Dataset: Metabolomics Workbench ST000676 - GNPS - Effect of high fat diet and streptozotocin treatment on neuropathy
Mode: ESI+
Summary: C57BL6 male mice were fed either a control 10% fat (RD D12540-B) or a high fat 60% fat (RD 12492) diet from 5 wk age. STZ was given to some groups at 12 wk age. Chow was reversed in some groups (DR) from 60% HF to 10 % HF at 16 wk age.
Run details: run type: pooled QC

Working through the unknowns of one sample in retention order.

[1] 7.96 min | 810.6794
808.055  296, 792.673  10000 C48H90NO7+ (H2O lost), 751.581  5967, 750.578  623, 648.628  550 C42H82NO3+, 630.619  4305 C42H80NO2+, 627.587  3009 C39H79O5+, 626.584  496,
612.606  1424 C42H78NO+, 264.268  1827 C18H34N+, 184.072  1561 C9H12O4+•
Assignment: A weak lead: HexCer 42:2;O2, C48H91NO8, [M+H]+. Estimated probability 0.54.

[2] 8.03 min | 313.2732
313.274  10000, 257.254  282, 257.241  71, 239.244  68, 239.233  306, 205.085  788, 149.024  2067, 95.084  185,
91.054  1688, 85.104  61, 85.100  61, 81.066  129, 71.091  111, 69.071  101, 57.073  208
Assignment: The ion is C19H37O3+. Possibly formed in the source.

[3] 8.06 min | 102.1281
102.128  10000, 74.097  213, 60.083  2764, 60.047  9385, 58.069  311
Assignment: Ion formula probably C6H16N+.

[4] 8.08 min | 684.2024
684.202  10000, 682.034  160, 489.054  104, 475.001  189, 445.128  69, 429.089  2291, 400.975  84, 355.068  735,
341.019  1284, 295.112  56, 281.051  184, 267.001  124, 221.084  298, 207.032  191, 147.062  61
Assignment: Likely siloxane background ion. Estimated probability 0.95.

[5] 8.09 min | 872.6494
872.651  10000 precursor, 814.684  1804, 813.684  79, 813.575  1605 C47H83NaO7P+ (C3H9N lost), 689.586  360, 687.630  446, 667.605  130, 184.073  215
Assignment: The ion is C50H92NNaO7P+. Likely class: Glycerophospholipids. Estimated probability 0.96.

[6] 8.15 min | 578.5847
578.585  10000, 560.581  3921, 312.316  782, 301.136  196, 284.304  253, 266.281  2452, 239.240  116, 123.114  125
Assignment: The ion is C38H76NO2+. A better scan would help confirm this.

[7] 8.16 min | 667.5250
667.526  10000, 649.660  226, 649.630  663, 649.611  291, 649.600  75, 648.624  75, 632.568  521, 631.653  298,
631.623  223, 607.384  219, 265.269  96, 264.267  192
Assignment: Likely inorganic or metal-containing ion. Estimated probability 0.65.

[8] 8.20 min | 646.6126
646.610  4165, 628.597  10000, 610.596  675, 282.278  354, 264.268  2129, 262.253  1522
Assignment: Ion formula probably C42H80NO3+. This ion alone may not settle the call.
